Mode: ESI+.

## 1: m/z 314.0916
136.0619, 1000 C5H6N5+ protonated adenine
97.0285, 288 C5H5O2+
314.0917, 141 C11H16N5O4S+ (precursor)
296.0888, 91
Assignment: Likely 5'-Deoxy-5'-(methylsulfinyl)adenosine, C[S+]([O-])CC1OC(n2cnc3c(N)ncnc32)C(O)C1O (C11H15N5O4S, [M+H]+). Class: 5'-deoxyribonucleosides. RT 6.3 min.
Possible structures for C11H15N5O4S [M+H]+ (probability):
- 70% 5'-Deoxy-5'-(methylsulfinyl)adenosine, C[S+]([O-])CC1OC(n2cnc3c(N)ncnc32)C(O)C1O
- 30% other

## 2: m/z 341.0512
115.0367, 1000 C3H8NaO3+
341.0527, 561 C9H18NaO10S+ (precursor)
281.0178, 537
230.9934, 350
249.0046, 298 C6H10NaO7S+ (loss of C3H8O3)
175.0453, 280
201.0609, 268 C5H13O8+ (loss of C4H5NaO2S)
267.0021, 195
217.0559, 148 C5H13O9+ (loss of C4H5NaOS)
171.0504, 138 C4H11O7+ (loss of C5H7NaO3S)
185.0297, 127 C4H9O8+ (loss of C5H9NaO2S)
189.0609, 121
149.0210, 120
239.0077, 120
Assignment: Best ion formula, uncertain: C9H18NaO10S+. RT 6.3 min.

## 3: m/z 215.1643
127.1119, 1000 C8H15O+ (loss of C4H8O2)
176.9741, 552
109.1015, 267 C8H13+ (loss of C4H10O3)
202.9899, 241
123.0806, 200
80.9480, 138
153.0340, 126
139.0183, 120
71.0492, 116 C4H7O+ (loss of C8H16O2)
97.0649, 101 C6H9O+ (loss of C6H14O2)
156.9546, 94
85.0590, 77
95.0856, 75 C7H11+ (loss of C5H12O3)
135.0235, 75
Assignment: Likely formula C12H22O3 ([M+H]+, ion C12H23O3+). RT 6.3 min.

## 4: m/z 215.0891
215.0893, 1000 C8H16NaO5+ (precursor)
127.1119, 281
176.9741, 130
109.1013, 85
123.0806, 64 C8H11O+ (loss of H5NaO4)
202.9896, 56
80.9479, 35
97.0648, 33 C6H9O+ (loss of C2H7NaO4)
196.9796, 30
156.9546, 27
95.0856, 25 C7H11+ (loss of CH5NaO5)
85.0590, 22
153.0335, 19
197.0248, 17
Assignment: Likely formula C8H16O5 ([M+Na]+, ion C8H16NaO5+). A better scan would help confirm this. RT 6.3 min.

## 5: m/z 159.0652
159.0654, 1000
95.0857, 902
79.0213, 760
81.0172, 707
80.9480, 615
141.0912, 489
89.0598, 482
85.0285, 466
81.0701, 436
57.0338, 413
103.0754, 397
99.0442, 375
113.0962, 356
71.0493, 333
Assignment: Likely formula C7H10O4 ([M+H]+, ion C7H11O4+). RT 6.3 min.

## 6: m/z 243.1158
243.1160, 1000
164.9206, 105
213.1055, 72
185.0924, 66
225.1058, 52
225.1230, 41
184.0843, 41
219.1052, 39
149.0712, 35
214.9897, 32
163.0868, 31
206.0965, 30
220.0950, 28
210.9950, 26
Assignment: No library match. Formula: undetermined. Neutral losses: H2O to 225.1058, CH2O to 213.1055. RT 6.3 min.

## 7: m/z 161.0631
161.0632, 1000 C7H13O2S+ (precursor)
99.0441, 530 C5H7O2+ (loss of C2H6S)
71.0492, 107 C4H7O+ (loss of C3H6OS)
61.0109, 75 C2H5S+ (loss of C5H8O2)
101.0598, 71 C5H9O2+ (loss of C2H4S)
87.0441, 70 C4H7O2+ (loss of C3H6S)
133.0649, 67
129.0547, 48
144.1021, 33
84.0809, 31
Assignment: Best ion formula, uncertain: C7H13O2S+. The call may need more than this one scan. RT 6.3 min.

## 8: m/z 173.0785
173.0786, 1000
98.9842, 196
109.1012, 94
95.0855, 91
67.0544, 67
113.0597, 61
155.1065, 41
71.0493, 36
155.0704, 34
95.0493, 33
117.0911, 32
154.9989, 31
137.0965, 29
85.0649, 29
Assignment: Best ion formula, uncertain: C6H14NaO4+. RT 6.3 min.

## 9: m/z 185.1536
167.1069, 1000
69.0700, 930 C5H9+ (loss of C6H12O2)
83.0856, 805 C6H11+ (loss of C5H10O2)
121.1012, 781 C9H13+ (loss of C2H8O2)
107.0857, 717 C8H11+ (loss of C3H10O2)
139.1118, 692 C9H15O+ (loss of C2H6O)
149.1327, 663 C11H17+ (loss of 2 H2O)
97.1012, 638 C7H13+ (loss of C4H8O2)
185.1539, 543 C11H21O2+ (precursor)
167.1432, 463 C11H19O+ (loss of H2O)
149.0962, 438
149.0123, 423
55.0546, 324 C4H7+ (loss of C7H14O2)
97.0649, 315 C6H9O+ (loss of C5H12O)
Assignment: Ion formula C11H21O2+; adduct and structure open. RT 6.3 min.

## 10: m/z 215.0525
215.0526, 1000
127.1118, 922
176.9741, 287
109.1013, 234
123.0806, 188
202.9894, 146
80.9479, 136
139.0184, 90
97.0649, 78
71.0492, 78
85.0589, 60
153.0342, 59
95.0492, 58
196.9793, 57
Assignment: Likely formula C7H12O6 ([M+Na]+, ion C7H12NaO6+). RT 6.3 min.

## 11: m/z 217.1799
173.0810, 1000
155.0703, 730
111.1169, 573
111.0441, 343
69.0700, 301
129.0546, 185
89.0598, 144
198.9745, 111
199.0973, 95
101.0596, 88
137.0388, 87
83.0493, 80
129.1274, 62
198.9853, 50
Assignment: Likely formula C12H24O3 ([M+H]+, ion C12H25O3+). RT 6.3 min.

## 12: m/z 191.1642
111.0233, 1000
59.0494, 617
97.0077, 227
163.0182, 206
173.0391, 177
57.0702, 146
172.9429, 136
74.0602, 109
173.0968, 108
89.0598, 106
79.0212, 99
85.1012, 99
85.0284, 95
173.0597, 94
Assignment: Likely formula C10H22O3 ([M+H]+, ion C10H23O3+). RT 6.4 min.

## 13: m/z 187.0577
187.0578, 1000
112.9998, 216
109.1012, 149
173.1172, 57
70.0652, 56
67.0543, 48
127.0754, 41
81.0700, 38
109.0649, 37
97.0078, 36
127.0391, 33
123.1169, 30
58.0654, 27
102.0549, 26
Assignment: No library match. Formula: undetermined. RT 6.4 min.

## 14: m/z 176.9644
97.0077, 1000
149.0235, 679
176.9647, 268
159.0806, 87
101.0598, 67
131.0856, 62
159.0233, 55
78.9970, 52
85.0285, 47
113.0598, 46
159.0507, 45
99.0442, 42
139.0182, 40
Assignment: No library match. Formula: undetermined. Neutral losses: SO3 to 97.0077. RT 6.4 min.

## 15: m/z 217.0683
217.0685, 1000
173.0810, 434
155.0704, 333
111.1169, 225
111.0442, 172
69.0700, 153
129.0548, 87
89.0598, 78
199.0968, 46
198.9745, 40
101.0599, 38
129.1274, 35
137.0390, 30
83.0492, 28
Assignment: Best ion formula, uncertain: C7H14NaO6+. Another ion of the same compound would help confirm this. RT 6.4 min.

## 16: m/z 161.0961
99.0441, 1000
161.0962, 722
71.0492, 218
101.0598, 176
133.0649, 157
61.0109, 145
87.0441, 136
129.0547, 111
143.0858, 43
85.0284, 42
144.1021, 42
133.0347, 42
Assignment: Ion formula C11H13O+; adduct and structure open. A better scan would help confirm this. RT 6.4 min.

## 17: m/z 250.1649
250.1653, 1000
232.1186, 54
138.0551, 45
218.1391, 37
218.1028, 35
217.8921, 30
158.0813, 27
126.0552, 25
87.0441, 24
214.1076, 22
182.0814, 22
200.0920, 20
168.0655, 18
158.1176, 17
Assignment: Best ion formula, uncertain: C11H24NO5+. The call may need more than this one scan. RT 6.5 min.

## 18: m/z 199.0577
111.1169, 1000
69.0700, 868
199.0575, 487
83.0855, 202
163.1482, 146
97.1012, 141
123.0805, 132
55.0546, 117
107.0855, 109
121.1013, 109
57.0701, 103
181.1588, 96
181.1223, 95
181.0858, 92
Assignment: Best ion formula, uncertain: C7H12NaO5+. RT 6.5 min.

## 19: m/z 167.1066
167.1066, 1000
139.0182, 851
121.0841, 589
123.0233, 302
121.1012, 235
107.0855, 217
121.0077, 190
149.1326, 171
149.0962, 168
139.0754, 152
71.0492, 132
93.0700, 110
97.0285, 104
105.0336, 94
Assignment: Likely formula C10H14O2 ([M+H]+, ion C10H15O2+). RT 6.5 min.

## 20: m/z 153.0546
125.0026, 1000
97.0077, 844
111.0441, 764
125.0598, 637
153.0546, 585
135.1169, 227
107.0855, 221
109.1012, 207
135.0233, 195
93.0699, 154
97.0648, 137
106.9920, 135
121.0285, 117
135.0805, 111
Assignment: Likely formula C8H8O3 ([M+H]+, ion C8H9O3+). RT 6.5 min.

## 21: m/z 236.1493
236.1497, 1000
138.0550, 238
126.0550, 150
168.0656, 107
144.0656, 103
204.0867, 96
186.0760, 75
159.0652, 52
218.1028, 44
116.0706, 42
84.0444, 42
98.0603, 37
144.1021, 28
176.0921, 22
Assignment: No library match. Formula: undetermined. By mass alone: 144.1021 C7H14NO2+, 116.0706 C5H10NO2+. RT 6.5 min.

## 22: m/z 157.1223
79.0213, 1000
69.0700, 685 C5H9+ (loss of C4H8O2)
139.1119, 640 C9H15O+ (loss of H2O)
121.1013, 417 C9H13+ (loss of 2 H2O)
97.1013, 410 C7H13+ (loss of C2H4O2)
139.0755, 372
97.0649, 334 C6H9O+ (loss of C3H8O)
93.0700, 312 C7H9+ (loss of C2H8O2)
111.0805, 310 C7H11O+ (loss of C2H6O)
111.1169, 286 C8H15+ (loss of CH2O2)
83.0856, 253 C6H11+ (loss of C3H6O2)
55.0546, 217 C4H7+ (loss of C5H10O2)
95.0856, 216 C7H11+ (loss of C2H6O2)
81.0699, 209 C6H9+ (loss of C3H8O2)
Assignment: Likely formula C9H16O2 ([M+H]+, ion C9H17O2+). RT 6.5 min.
Possible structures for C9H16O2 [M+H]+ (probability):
- 10% Delta-nonalactone, CCCCC1CCCC(=O)O1
- 90% other

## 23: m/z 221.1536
193.1588, 1000 C13H21O+ (loss of CO)
189.0339, 965
221.1536, 900 C14H21O2+ (precursor)
159.0653, 713
161.0962, 690 C11H13O+ (loss of C3H8O)
165.0912, 623 C10H13O2+ (loss of C4H8)
137.0962, 611 C9H13O+ (loss of C5H8O)
171.0233, 562
175.1483, 522 C13H19+ (loss of CH2O2)
111.0804, 457 C7H11O+ (loss of C7H10O)
87.0441, 297 C4H7O2+ (loss of C10H14)
153.0910, 296 C9H13O2+ (loss of C5H8)
57.0702, 285 C4H9+ (loss of C10H12O2)
109.1013, 280 C8H13+ (loss of C6H8O2)
Assignment: Likely formula C14H20O2 ([M+H]+, ion C14H21O2+). RT 6.5 min.

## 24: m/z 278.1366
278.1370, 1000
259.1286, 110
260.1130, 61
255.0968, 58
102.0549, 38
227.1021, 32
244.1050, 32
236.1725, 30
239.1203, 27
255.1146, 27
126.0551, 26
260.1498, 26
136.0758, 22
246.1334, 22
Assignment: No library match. Formula: undetermined. By mass alone: 136.0758 C8H10NO+, 126.0551 C6H8NO2+, 102.0549 C4H8NO2+. RT 6.5 min.

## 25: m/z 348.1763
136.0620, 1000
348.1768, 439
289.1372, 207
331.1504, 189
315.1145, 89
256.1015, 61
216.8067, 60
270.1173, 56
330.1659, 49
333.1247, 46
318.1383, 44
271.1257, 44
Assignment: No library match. Formula: undetermined. Neutral losses: NH3 to 331.1504. By mass alone: 136.0620 C5H6N5+. RT 6.5 min.

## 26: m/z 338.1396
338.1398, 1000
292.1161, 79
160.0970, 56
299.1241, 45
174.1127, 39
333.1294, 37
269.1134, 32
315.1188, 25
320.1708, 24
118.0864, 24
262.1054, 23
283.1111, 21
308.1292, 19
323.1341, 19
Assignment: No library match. Formula: undetermined. Neutral losses: CH2O to 308.1292. By mass alone: 174.1127 C8H16NO3+, 160.0970 C7H14NO3+, 118.0864 C5H12NO2+. RT 6.6 min.

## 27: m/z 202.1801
202.1803, 1000 C11H24NO2+ (precursor)
102.0914, 176 C5H12NO+ (loss of C6H12O)
128.0708, 44
142.0865, 41
62.0603, 36 C2H8NO+ (loss of C9H16O)
184.0969, 36
170.0812, 31
157.1336, 25
86.0966, 23 C5H12N+ (loss of C6H12O2)
88.0394, 18 C3H6NO2+ (loss of C8H18)
72.0808, 18 C4H10N+ (loss of C7H14O2)
70.0652, 17 C4H8N+ (loss of C7H16O2)
124.0394, 17
124.0758, 17
Assignment: [M+H]+ of C11H23NO2; a weak lead is 4-Hydroxy-1-(2-hydroxyethyl)-2,2,6,6-tetramethylpiperidine, CC1(C)CC(O)CC(C)(C)N1CCO or something close to it. RT 6.6 min.
Possible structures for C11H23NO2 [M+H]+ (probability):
- 27% 4-Hydroxy-1-(2-hydroxyethyl)-2,2,6,6-tetramethylpiperidine, CC1(C)CC(O)CC(C)(C)N1CCO
- 73% other

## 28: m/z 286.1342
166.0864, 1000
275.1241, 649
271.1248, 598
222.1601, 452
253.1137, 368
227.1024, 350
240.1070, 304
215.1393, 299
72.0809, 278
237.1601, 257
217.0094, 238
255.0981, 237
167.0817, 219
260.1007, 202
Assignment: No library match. Formula: undetermined. By mass alone: 167.0817 C8H11N2O2+, 72.0809 C4H10N+. RT 6.6 min.

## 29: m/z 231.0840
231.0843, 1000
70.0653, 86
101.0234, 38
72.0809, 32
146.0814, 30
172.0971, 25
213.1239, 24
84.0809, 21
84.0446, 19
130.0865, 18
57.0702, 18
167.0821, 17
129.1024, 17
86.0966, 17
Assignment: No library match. Formula: undetermined. By mass alone: 167.0821 C8H11N2O2+, 84.0809 C5H10N+, 84.0446 C4H6NO+, 72.0809 C4H10N+, 70.0653 C4H8N+, 57.0702 C4H9+. RT 6.6 min.

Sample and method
Listed for the study as a whole: Synechococcus, environmental samples
MS platform: Q Exactive HF
Preparation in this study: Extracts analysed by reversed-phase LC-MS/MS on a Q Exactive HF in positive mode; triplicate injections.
Method: positive mode LC-MS/MS, Q Exactive HF
Project: DOM Interlab-LCMS 2021 - Lab24
